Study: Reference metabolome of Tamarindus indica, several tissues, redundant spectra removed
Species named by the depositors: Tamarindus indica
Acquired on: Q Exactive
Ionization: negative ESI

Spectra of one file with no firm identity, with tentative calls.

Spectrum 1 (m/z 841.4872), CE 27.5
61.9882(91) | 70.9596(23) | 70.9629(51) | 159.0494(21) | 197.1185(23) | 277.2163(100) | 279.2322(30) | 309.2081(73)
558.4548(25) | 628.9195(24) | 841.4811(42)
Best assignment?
Ion formula probably C44H74O13P-.

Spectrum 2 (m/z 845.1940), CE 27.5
59.0138(20) <C2H3O2-> | 61.9883(23) | 71.0138(15) <C3H3O2-> | 85.0294(5) <C4H5O2-> | 88.9881(4) | 89.0245(14) <C3H5O3-> | 96.9599(3) | 101.0242(5) <C4H5O3->
113.0243(4) | 117.0345(28) <C8H5O-> | 161.0244(21) <C9H5O3-> | 163.0038(12) | 173.0237(3) | 175.0037(5) | 175.0391(3) | 185.0241(5)
269.0455(32) <C15H9O5-> | 281.0454(100) <C16H9O5-> | 282.0497(9) | 283.0606(4) | 293.0452(64) <C17H9O5-> | 294.0510(8) | 295.0609(4) | 305.0451(5)
307.0607(5) <C18H11O5-> | 311.0561(4) <C17H11O6-> | 322.0480(25) <C18H10O6-•> | 323.0553(14) | 341.0659(4) | 413.0880(10) <C21H17O9-> | 455.0982(9) <C23H19O10-> | 563.1405(57) <C26H27O14->
564.1445(7) | 575.1402(75) <C27H27O14-> | 576.1436(10) | 845.1918(27) <precursor>
What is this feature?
Ion formula probably C42H37O19-.

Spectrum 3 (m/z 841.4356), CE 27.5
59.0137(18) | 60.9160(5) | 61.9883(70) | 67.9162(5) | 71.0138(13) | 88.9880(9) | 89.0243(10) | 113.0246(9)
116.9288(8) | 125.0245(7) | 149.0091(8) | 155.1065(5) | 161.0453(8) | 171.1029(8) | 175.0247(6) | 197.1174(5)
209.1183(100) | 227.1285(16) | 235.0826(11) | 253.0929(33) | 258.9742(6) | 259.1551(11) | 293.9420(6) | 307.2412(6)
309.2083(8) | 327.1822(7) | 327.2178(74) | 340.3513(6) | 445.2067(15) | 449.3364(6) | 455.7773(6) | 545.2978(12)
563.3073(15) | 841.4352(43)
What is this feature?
Low-mass fragments fit 171.1029 C9H15O3-, 125.0245 C6H5O3-, 113.0246 C5H5O3-, 89.0243 C3H5O3-, 71.0138 C3H3O2-, 59.0137 C2H3O2-. Formula: undetermined. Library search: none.

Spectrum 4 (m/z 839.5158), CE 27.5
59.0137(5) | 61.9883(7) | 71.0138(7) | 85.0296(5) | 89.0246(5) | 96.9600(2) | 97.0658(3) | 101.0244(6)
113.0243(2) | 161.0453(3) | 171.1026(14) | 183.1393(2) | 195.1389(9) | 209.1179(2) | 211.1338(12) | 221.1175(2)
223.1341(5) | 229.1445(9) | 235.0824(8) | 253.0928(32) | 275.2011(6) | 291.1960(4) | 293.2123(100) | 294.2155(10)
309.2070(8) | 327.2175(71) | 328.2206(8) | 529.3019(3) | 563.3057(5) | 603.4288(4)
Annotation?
Low-mass fragments fit 171.1026 C9H15O3-, 101.0244 C4H5O3-, 85.0296 C4H5O2-, 71.0138 C3H3O2-, 59.0137 C2H3O2-. Formula: undetermined. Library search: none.

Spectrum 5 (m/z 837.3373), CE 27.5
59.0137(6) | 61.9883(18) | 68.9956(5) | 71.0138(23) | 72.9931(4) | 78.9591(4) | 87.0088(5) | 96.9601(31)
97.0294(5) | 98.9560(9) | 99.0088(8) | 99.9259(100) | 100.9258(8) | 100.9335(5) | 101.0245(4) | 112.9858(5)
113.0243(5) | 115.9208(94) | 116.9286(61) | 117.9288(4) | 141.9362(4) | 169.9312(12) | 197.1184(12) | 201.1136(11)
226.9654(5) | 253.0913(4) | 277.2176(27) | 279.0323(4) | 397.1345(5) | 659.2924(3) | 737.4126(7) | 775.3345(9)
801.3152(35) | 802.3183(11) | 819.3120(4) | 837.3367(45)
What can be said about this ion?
Low-mass fragments fit 99.0088 C4H3O3-, 87.0088 C3H3O3-, 71.0138 C3H3O2-, 59.0137 C2H3O2-. Formula: undetermined. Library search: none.

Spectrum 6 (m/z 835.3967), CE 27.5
59.0138(22) <C2H3O2-> | 61.9883(30) | 71.0139(19) <C3H3O2-> | 73.0295(3) | 83.0139(2) | 85.0294(5) <C4H5O2-> | 87.0089(4) | 89.0244(15) <C3H5O3->
97.0296(2) | 101.0244(12) <C4H5O3-> | 113.0245(6) <C5H5O3-> | 119.0352(3) | 125.0245(4) | 165.1284(12) <C11H17O-> | 183.1390(100) <C11H19O2-> | 184.1420(6)
221.0664(3) | 227.1284(7) <C12H19O4-> | 397.1349(2) | 625.2714(3) | 791.4096(5) <C38H63O17- loss of CO2> | 817.3850(4) | 835.3970(92) <precursor>
What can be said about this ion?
Ion formula probably C39H63O19-.

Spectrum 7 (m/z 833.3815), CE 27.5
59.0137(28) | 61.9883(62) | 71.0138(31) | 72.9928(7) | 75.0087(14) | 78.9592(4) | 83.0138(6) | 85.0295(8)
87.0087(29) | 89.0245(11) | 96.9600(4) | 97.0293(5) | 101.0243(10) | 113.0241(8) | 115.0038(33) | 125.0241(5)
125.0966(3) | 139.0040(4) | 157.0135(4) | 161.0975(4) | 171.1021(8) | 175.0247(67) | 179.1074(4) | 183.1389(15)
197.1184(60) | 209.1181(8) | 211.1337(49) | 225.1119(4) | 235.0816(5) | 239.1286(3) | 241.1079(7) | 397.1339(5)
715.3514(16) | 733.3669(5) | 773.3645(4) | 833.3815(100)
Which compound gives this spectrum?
Low-mass fragments fit 125.0241 C6H5O3-, 115.0038 C4H3O4-, 113.0241 C5H5O3-, 101.0243 C4H5O3-, 97.0293 C5H5O2-, 89.0245 C3H5O3-, 87.0087 C3H3O3-, 85.0295 C4H5O2-, 83.0138 C4H3O2-, 75.0087 C2H3O3-, 72.9928 C2HO3-, 71.0138 C3H3O2-, 59.0137 C2H3O2-. Formula: undetermined. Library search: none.

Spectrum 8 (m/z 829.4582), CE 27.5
59.0138(16) <C2H3O2-> | 61.9883(40) | 71.0138(6) <C3H3O2-> | 78.9590(2) | 87.0087(3) | 89.0245(5) <C3H5O3-> | 101.0246(5) <C4H5O3-> | 113.0244(3)
125.0972(2) | 163.1125(2) | 171.1026(13) <C9H15O3-> | 183.1394(6) <C11H19O2-> | 185.1183(3) | 191.1440(3) | 209.1180(6) <C12H17O3-> | 211.1339(100) <C12H19O3->
212.1367(5) | 235.0823(3) | 245.1906(7) <C17H25O-> | 253.0930(11) <C9H17O8-> | 263.2022(2) | 277.2167(8) | 289.1811(32) <C18H25O3-> | 290.1834(4)
307.1915(28) <C18H27O4-> | 308.1941(3) | 397.1343(3) | 447.2222(5) | 543.2813(2) | 621.3249(4) | 737.4114(3)
What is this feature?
Ion formula probably C42H69O16-.

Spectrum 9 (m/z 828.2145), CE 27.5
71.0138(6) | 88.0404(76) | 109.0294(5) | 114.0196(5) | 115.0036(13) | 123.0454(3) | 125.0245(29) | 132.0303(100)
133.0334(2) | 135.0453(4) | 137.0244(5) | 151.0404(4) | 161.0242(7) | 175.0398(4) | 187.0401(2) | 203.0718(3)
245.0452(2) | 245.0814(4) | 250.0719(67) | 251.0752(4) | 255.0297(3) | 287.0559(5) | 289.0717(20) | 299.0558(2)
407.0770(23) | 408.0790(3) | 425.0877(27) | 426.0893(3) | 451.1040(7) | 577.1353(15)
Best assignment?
Low-mass fragments fit 125.0245 C6H5O3-, 115.0036 C4H3O4-, 109.0294 C6H5O2-, 88.0404 C3H6NO2-, 71.0138 C3H3O2-. Formula: undetermined. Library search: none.

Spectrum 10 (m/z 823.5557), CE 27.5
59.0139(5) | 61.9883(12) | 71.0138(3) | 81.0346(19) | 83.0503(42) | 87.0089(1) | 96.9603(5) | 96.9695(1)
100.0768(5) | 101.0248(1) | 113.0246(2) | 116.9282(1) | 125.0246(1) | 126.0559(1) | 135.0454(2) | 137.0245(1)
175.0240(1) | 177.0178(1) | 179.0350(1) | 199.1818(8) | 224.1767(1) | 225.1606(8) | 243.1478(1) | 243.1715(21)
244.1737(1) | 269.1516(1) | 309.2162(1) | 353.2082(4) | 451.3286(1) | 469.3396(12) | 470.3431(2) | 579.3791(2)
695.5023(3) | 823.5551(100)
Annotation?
Low-mass fragments fit 100.0768 C5H10NO-, 83.0503 C5H7O-, 81.0346 C5H5O-, 71.0138 C3H3O2-, 59.0139 C2H3O2-. Formula: undetermined. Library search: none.

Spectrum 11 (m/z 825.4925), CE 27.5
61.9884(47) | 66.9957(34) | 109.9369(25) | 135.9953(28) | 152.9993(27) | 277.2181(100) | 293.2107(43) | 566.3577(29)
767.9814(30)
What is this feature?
Ion formula probably C44H74O12P-.

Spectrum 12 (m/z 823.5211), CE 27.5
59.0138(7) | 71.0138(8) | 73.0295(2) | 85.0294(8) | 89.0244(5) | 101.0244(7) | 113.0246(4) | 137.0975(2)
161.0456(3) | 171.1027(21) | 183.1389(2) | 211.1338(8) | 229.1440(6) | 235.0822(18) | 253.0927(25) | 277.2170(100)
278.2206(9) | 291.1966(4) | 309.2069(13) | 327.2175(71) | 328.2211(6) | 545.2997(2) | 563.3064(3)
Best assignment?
Low-mass fragments fit 171.1027 C9H15O3-, 101.0244 C4H5O3-, 85.0294 C4H5O2-, 71.0138 C3H3O2-, 59.0138 C2H3O2-. Formula: undetermined. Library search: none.

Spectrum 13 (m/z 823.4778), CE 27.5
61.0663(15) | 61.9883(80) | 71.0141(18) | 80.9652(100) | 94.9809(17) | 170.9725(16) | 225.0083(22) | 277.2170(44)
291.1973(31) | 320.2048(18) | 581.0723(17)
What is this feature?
Low-mass fragments fit 71.0141 C3H3O2-, 61.0663 C3H9O-. Formula: undetermined. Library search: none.

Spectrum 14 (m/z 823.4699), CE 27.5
59.0138(25) <C2H3O2-> | 71.0138(20) <C3H3O2-> | 73.0297(4) | 85.0295(9) <C4H5O2-> | 87.0089(3) | 89.0244(16) <C3H5O3-> | 97.0294(4) | 97.0659(17) <C6H9O->
101.0244(17) <C4H5O3-> | 113.0244(7) <C5H5O3-> | 119.0354(4) <C4H7O4-> | 123.0816(7) <C8H11O-> | 125.0243(3) | 125.0972(64) <C8H13O-> | 161.0456(5) <C6H9O5-> | 171.1027(18) <C9H15O3->
183.1391(3) | 187.0975(34) <C9H15O4-> | 209.1183(3) | 211.1340(19) <C12H19O3-> | 221.1182(3) | 229.1444(16) <C12H21O4-> | 235.0824(8) <C9H15O7-> | 253.0929(28) <C9H17O8->
255.2328(37) <C16H31O2-> | 256.2362(3) | 277.2171(77) <C18H29O2-> | 278.2200(6) | 291.1966(9) <C18H27O3-> | 309.2071(26) <C18H29O4-> | 327.2174(100) <C18H31O5-> | 328.2215(9)
397.1360(4) <C15H25O12-> | 545.2928(4) | 563.3073(5) <C27H47O12-> | 823.4692(98) <precursor>
Best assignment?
Ion formula probably C40H71O17-.

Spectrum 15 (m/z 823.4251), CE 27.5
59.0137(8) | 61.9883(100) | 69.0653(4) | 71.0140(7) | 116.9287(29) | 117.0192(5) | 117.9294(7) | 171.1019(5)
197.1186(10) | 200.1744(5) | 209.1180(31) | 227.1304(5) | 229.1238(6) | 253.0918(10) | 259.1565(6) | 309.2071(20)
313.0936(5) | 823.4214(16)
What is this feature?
Low-mass fragments fit 71.0140 C3H3O2-, 59.0137 C2H3O2-. Formula: undetermined. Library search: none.

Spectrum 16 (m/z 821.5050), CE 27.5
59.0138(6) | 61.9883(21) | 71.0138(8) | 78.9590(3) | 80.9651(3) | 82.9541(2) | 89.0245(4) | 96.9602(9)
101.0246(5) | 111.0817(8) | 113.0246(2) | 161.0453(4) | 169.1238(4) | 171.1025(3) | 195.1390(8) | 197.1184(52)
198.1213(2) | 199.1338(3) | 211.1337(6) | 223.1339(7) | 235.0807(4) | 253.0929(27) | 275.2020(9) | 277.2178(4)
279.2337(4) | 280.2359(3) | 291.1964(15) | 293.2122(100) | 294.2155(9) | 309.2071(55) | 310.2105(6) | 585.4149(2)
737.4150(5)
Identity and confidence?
Low-mass fragments fit 111.0817 C7H11O-, 71.0138 C3H3O2-, 59.0138 C2H3O2-. Formula: undetermined. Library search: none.
